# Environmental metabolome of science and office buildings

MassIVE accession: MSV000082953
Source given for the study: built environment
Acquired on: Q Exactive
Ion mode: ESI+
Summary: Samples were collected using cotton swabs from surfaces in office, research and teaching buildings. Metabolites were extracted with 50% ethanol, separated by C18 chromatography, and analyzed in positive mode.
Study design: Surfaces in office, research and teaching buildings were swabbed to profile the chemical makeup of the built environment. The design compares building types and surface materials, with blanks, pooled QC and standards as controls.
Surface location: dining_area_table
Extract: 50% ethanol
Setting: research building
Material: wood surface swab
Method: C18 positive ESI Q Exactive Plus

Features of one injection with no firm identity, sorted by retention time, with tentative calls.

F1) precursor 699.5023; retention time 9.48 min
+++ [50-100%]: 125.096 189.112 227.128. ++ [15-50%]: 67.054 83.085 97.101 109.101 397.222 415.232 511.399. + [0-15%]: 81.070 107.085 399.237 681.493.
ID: Losses from the precursor: H2O to 681.493. Ion formula probably C39H71O10+.

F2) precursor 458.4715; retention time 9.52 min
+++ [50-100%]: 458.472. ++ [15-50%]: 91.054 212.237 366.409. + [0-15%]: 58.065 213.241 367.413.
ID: Likely benzyl-didodecyl-methylazanium, CCCCCCCCCCCC[N+](C)(CCCCCCCCCCCC)Cc1ccccc1 or a close isomer (C32H60N, [M]+). (p = 0.76).
Possible structures for C32H60N [M]+ (probability): benzyl-didodecyl-methylazanium, CCCCCCCCCCCC[N+](C)(CCCCCCCCCCCC)Cc1ccccc1 (0.76) | not listed (0.24)

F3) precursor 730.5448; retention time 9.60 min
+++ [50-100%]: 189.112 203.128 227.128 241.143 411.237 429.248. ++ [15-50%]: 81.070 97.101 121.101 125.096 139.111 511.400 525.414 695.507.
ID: Losses from the precursor: H2O + NH3 to 695.507. Low-mass fragments fit 139.111 C9H15O+, 125.096 C8H13O+, 97.101 C7H13+. Ranked ion formulas (unconfirmed): C40H76NO10+, score 0.46. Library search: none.

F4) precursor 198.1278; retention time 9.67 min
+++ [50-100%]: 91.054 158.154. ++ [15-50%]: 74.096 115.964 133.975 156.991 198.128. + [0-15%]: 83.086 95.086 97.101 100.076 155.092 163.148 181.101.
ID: Composition C14H16N+; not identified further.

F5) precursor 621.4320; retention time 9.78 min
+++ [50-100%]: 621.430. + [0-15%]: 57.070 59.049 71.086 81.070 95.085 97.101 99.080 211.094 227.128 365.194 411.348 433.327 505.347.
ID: Ion formula probably C34H62NaO8+.

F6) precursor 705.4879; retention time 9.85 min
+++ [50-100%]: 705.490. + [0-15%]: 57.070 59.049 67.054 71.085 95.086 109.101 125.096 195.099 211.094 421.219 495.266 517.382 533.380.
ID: Low-mass fragments fit 109.101 C8H13+, 67.054 C5H7+, 59.049 C3H7O+. Formula: undetermined. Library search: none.

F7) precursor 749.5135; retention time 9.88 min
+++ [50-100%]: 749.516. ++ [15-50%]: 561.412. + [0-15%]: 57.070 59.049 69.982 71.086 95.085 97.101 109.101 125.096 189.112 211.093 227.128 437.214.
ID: Low-mass fragments fit 125.096 C8H13O+, 97.101 C7H13+, 59.049 C3H7O+. Formula: undetermined. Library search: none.

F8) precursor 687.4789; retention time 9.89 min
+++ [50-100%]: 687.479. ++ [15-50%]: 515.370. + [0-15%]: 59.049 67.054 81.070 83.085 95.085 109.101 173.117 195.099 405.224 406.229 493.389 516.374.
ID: Ion formula probably C39H68NaO8+.

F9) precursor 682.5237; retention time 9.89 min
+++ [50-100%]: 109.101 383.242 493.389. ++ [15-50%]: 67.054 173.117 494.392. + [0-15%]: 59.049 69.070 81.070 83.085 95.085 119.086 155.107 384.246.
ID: Ion formula probably C39H72NO8+.

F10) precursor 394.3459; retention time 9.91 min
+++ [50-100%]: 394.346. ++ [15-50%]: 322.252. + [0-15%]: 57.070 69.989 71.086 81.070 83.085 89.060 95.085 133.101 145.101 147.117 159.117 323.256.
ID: Tentatively DODPA, CC(C)(C)CC(C)(C)c1ccc(Nc2ccc(C(C)(C)CC(C)(C)C)cc2)cc1 (C28H43N, [M+H]+). A better scan would help confirm this. (p = 0.54).
Possible structures for C28H43N [M+H]+ (probability): DODPA, CC(C)(C)CC(C)(C)c1ccc(Nc2ccc(C(C)(C)CC(C)(C)C)cc2)cc1 (0.54) | not listed (0.46)

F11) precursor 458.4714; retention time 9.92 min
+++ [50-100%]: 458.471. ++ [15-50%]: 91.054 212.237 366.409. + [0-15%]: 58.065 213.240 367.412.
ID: Tentatively benzyl-didodecyl-methylazanium, CCCCCCCCCCCC[N+](C)(CCCCCCCCCCCC)Cc1ccccc1 or a related isomer (C32H60N, [M]+). (p = 0.53).
Possible structures for C32H60N [M]+ (probability): benzyl-didodecyl-methylazanium, CCCCCCCCCCCC[N+](C)(CCCCCCCCCCCC)Cc1ccccc1 (0.53) | benzyl-dimethyl-tricosylazanium, CCCCCCCCCCCCCCCCCCCCCCC[N+](C)(C)Cc1ccccc1 (0.15) | not listed (0.32)

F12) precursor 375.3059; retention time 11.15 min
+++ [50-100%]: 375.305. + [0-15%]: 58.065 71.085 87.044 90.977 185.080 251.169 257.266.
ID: Low-mass fragments fit 87.044 C4H7O2+, 71.085 C5H11+, 58.065 C3H8N+. Formula: undetermined. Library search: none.

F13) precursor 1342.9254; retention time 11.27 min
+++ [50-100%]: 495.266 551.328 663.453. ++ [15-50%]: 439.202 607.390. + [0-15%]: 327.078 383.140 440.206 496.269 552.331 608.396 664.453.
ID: Ion formula probably C84H130NO8P2+. This ion alone may not settle the call. Some main peaks are unassigned, so the spectrum may be mixed.

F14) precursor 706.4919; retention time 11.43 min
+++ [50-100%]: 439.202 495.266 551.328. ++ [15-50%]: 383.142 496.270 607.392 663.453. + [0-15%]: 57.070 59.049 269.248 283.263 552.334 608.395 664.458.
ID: Low-mass fragments fit 59.049 C3H7O+, 57.070 C4H9+. Ranked ion formulas (unconfirmed): C37H74NO7P2+, score 0.11. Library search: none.

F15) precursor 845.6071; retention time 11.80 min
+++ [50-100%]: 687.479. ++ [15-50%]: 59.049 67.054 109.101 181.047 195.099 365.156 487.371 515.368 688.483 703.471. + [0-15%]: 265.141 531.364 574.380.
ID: Low-mass fragments fit 109.101 C8H13+, 67.054 C5H7+, 59.049 C3H7O+. Formula: undetermined. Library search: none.
